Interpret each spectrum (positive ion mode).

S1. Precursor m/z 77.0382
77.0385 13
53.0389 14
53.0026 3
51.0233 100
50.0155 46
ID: [M+H-H2O]+ of C6H6O; best candidate, uncertain: Phenol, Oc1ccccc1. (p = 0.67). Retention 754 s.
Peak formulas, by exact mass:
- 50.0155: C4H2+•
- 51.0233: C4H3+ (loss of C2H2)
- 77.0385: precursor
Candidates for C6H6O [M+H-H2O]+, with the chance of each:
- Phenol, Oc1ccccc1 (0.67)
- something else (0.33)

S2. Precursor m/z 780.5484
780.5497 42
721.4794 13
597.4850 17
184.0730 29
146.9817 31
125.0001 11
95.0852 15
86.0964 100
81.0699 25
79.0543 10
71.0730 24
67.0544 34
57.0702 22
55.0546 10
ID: Likely the lipid PC 34:2 (C42H80NO8P, [M+Na]+). Another ion of the same compound would help confirm this. (p = 0.85). Retention 765 s.
Peak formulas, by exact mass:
- 55.0546: C4H7+
- 57.0702: C4H9+
- 67.0544: C5H7+
- 79.0543: C6H7+
- 81.0699: C6H9+
- 86.0964: C5H12N+
- 95.0852: C7H11+
- 146.9817: C2H5NaO4P+
- 721.4794: C39H71NaO8P+ (loss of C3H9N)
- 780.5497: precursor

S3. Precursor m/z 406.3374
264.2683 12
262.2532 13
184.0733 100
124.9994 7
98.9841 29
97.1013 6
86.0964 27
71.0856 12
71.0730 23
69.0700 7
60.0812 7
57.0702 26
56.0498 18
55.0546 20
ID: Small ions: 97.1013 C7H13+, 86.0964 C5H12N+, 71.0856 C5H11+, 69.0700 C5H9+, 60.0812 C3H10N+, 57.0702 C4H9+, 56.0498 C3H6N+, 55.0546 C4H7+. Formula: undetermined. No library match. Retention 759 s.

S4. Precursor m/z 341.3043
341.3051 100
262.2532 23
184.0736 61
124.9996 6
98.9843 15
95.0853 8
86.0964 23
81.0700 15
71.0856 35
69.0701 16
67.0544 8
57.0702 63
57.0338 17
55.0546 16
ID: Small ions: 95.0853 C7H11+, 86.0964 C5H12N+, 81.0700 C6H9+, 71.0856 C5H11+, 69.0701 C5H9+, 67.0544 C5H7+, 57.0702 C4H9+, 57.0338 C3H5O+, 55.0546 C4H7+. Formula: undetermined. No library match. Retention 757 s.

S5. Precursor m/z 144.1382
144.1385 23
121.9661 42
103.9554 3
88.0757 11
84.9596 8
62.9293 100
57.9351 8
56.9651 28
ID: Composition C8H18NO+; not identified further. This scan alone may not settle the call. Some main peaks are unassigned, so the spectrum may be mixed. Retention 762 s.

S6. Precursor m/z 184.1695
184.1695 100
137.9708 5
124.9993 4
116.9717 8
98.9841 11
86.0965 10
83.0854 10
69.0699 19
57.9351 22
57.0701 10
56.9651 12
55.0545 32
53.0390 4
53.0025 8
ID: Ion formula probably C11H22NO+. (p = 0.71). Retention 752 s.
Peak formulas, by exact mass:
- 53.0025: C3HO+
- 53.0390: C4H5+
- 55.0545: C4H7+
- 57.0701: C4H9+
- 69.0699: C5H9+
- 83.0854: C6H11+
- 86.0965: C5H12N+ (loss of C6H10O)
- 184.1695: precursor

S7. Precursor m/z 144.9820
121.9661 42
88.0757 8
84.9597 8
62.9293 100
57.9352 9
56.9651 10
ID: Likely inorganic or metal-containing ion. (p = 0.80). Retention 748 s.

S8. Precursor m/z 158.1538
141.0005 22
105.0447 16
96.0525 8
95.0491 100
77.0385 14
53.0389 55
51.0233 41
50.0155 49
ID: Formula: undetermined. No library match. Retention 761 s.

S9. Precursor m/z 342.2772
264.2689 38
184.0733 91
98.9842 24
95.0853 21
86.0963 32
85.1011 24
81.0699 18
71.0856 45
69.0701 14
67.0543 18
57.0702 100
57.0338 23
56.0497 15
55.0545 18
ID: Small ions: 95.0853 C7H11+, 86.0963 C5H12N+, 85.1011 C6H13+, 81.0699 C6H9+, 71.0856 C5H11+, 69.0701 C5H9+, 67.0543 C5H7+, 57.0702 C4H9+, 57.0338 C3H5O+, 56.0497 C3H6N+, 55.0545 C4H7+. Formula: undetermined. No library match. Retention 765 s.

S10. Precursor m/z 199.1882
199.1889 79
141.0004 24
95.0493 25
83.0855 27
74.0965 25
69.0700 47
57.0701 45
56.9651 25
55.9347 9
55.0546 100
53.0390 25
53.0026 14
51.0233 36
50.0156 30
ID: C12H24NO+; most likely C12H23NO as [M+H]+. No structure assigned. What was isolated is the M+1 isotope of that ion. (p = 0.92). Retention 754 s.

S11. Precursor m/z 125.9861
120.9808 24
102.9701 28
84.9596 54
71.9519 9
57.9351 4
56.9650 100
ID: Likely inorganic or metal-containing ion. (p = 0.80). Retention 754 s.

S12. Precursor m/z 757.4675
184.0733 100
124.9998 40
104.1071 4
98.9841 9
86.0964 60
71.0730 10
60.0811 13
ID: Small ions: 86.0964 C5H12N+, 60.0811 C3H10N+. Formula: undetermined. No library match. Retention 757 s.

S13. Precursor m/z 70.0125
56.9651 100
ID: Likely inorganic or metal-containing ion. This scan alone may not settle the call. (p = 0.78). Retention 753 s.

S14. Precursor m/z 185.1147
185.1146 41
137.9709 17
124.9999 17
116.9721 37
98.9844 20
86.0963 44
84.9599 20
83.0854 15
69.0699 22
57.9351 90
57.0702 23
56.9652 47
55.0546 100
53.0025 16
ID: Small ions: 57.0702 C4H9+. Formula: undetermined. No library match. Retention 753 s.

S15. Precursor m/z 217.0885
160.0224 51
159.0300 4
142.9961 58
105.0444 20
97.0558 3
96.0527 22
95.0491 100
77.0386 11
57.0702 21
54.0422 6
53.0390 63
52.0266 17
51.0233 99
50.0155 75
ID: Small ions: 95.0491 C6H7O+, 57.0702 C4H9+, 53.0390 C4H5+, 51.0233 C4H3+. Ranked ion formulas (unconfirmed): C10H17O3S+ (score 0.25, explains 56%). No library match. Retention 761 s.

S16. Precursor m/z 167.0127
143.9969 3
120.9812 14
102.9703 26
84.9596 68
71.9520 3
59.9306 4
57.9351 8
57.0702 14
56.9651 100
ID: Likely inorganic or metal-containing ion. (p = 0.80). Retention 747 s.

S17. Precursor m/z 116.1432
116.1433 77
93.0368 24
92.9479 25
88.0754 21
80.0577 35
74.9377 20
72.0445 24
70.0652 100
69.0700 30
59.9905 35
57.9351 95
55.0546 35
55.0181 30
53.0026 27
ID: Ion formula probably C7H18N+. This scan alone may not settle the call. Retention 747 s.

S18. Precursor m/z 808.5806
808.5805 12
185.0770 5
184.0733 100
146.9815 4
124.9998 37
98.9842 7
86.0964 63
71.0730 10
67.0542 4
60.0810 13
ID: Ion formula probably C44H84NNaO8P+. (p = 0.52). Retention 763 s.
Peak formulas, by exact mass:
- 60.0810: C3H10N+
- 67.0542: C5H7+
- 86.0964: C5H12N+
- 146.9815: C2H5NaO4P+
- 808.5805: precursor

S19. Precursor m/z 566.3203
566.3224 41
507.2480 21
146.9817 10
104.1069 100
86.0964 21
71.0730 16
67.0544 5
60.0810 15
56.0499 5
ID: C28H50NNaO7P+; most likely C28H50NO7P as [M+Na]+. No structure assigned. Class: Glycerophospholipids. (p = 0.92). Retention 764 s.
Peak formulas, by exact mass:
- 56.0499: C3H6N+
- 60.0810: C3H10N+
- 67.0544: C5H7+
- 86.0964: C5H12N+
- 104.1069: C5H14NO+
- 146.9817: C2H5NaO4P+
- 507.2480: C25H41NaO7P+ (loss of C3H9N)
- 566.3224: precursor

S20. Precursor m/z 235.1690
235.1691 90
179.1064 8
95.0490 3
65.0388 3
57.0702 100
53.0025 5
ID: [M+H]+ of C15H22O2, probably 3,5-Ditert-butyl-4-hydroxybenzaldehyde, CC(C)(C)c1cc(C=O)cc(C(C)(C)C)c1O. (p = 0.83). Retention 752 s.
Peak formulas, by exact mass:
- 53.0025: C3HO+
- 57.0702: C4H9+ from *C(C)(C)C
- 179.1064: C11H15O2+ from *c1cc(C=O)cc(C(C)(C)C)c1O
- 235.1691: precursor
Candidates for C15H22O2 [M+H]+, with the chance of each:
- 3,5-Ditert-butyl-4-hydroxybenzaldehyde, CC(C)(C)c1cc(C=O)cc(C(C)(C)C)c1O (0.83)
- 3,5-Di-tert-butylsalicylaldehyde, CC(C)(C)c1cc(C=O)c(O)c(C(C)(C)C)c1 (0.06)
- something else (0.11)

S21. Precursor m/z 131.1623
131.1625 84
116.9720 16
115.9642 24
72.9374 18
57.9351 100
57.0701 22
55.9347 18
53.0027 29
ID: Likely inorganic or metal-containing ion. This scan alone may not settle the call. (p = 0.78). Retention 748 s.

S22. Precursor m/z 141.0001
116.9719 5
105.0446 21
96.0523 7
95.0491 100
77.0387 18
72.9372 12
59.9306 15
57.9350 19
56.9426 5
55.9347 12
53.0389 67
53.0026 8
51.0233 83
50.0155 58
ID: Composition C6H5O2S+; not identified further. Class: Benzene and substituted derivatives. (p = 1.00). Retention 751 s.
Peak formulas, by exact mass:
- 50.0155: C4H2+•
- 51.0233: C4H3+ (loss of C2H2O2S)
- 53.0026: C3HO+ (loss of C3H4OS)
- 53.0389: C4H5+ (loss of C2O2S)
- 77.0387: C6H5+ (loss of O2S)

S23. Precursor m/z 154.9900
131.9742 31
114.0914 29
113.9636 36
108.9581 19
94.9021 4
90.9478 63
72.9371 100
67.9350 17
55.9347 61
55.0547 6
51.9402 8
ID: Likely inorganic or metal-containing ion. (p = 0.80). Retention 765 s.

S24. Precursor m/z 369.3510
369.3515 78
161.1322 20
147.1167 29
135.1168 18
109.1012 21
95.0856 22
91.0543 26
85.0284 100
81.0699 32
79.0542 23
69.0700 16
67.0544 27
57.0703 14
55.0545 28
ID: Composition C27H45+; not identified further. Class: Steroids and steroid derivatives. (p = 1.00). Retention 747 s.
Peak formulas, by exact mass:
- 55.0545: C4H7+
- 57.0703: C4H9+
- 67.0544: C5H7+
- 69.0700: C5H9+
- 79.0542: C6H7+
- 81.0699: C6H9+
- 91.0543: C7H7+
- 95.0856: C7H11+
- 109.1012: C8H13+
- 135.1168: C10H15+
- 147.1167: C11H15+
- 161.1322: C12H17+
- 369.3515: precursor
Candidates, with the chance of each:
- Cholestan-3-One, CC(C)CCCC(C)C1CCC2C3CCC4CC(=O)CCC4(C)C3CCC12C as [M+H-H2O]+ (0.18)
- 5-beta-cholestan-3-beta,6-beta-diol, CC(C)CCCC(C)C1CCC2C3CC(O)C4CC(O)CCC4(C)C3CCC12C as [M+H-2H2O]+ (0.07)
- 5beta-cholestane-3alpha,7alpha-diol, CC(C)CCCC(C)C1CCC2C3C(O)CC4CC(O)CCC4(C)C3CCC12C as [M+H-2H2O]+ (0.06)
- 5alpha-Hydroxycholesterol, CC(C)CCCC(C)C1CCC2C3CCC4(O)CC(O)CCC4(C)C3CCC12C as [M+H-2H2O]+ (0.06)
- CC(C)CCCC(C)C1CCC2C3CCC4CC(O)CC(O)C4(C)C3CCC12C as [M+H-2H2O]+ (0.05)
- something else (0.58)

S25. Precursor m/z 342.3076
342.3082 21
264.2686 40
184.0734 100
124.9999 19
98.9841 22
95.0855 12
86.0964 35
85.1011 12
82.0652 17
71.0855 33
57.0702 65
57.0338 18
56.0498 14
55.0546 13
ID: Small ions: 95.0855 C7H11+, 86.0964 C5H12N+, 85.1011 C6H13+, 82.0652 C5H8N+, 71.0855 C5H11+, 57.0702 C4H9+, 57.0338 C3H5O+, 56.0498 C3H6N+, 55.0546 C4H7+. Formula: undetermined. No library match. Retention 763 s.

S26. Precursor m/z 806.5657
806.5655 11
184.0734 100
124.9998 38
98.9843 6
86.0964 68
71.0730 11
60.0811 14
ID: Likely the lipid PC 38:6 (C46H80NO8P, [M+H]+). (p = 0.81). Retention 747 s.
Peak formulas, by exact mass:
- 60.0811: C3H10N+
- 86.0964: C5H12N+
- 98.9843: H4O4P+
- 124.9998: C2H6O4P+
- 184.0734: C5H15NO4P+
- 806.5655: precursor

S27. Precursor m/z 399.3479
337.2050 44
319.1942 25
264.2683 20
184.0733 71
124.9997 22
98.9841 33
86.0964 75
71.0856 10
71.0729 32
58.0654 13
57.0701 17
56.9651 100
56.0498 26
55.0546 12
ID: Small ions: 86.0964 C5H12N+, 71.0856 C5H11+, 58.0654 C3H8N+, 57.0701 C4H9+, 56.0498 C3H6N+, 55.0546 C4H7+. Formula: undetermined. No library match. Retention 760 s.

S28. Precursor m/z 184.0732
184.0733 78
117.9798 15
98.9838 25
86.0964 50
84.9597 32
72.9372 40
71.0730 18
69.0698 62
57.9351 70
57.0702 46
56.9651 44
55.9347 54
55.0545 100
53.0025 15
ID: Ion formula probably C5H15NO4P+. May be an in-source fragment. (p = 0.79). Retention 748 s.
Peak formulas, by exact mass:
- 53.0025: C3HO+
- 55.0545: C4H7+
- 57.0702: C4H9+
- 69.0698: C5H9+
- 86.0964: C5H12N+ (loss of H3PO4)
- 98.9838: H4O4P+ (loss of C5H11N)
- 184.0733: precursor

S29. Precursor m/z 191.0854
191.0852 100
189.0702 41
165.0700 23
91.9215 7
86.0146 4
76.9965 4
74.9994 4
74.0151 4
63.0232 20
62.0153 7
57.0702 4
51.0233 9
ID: Ion formula probably C15H11+. (p = 0.80). Retention 749 s.
Peak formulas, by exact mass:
- 51.0233: C4H3+
- 63.0232: C5H3+
- 165.0700: C13H9+ (loss of C2H2)
- 191.0852: precursor

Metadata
Source: Homo sapiens
Acquired on: Q Exactive
Material: plasma
Clinical group: first episode psychosis
Study: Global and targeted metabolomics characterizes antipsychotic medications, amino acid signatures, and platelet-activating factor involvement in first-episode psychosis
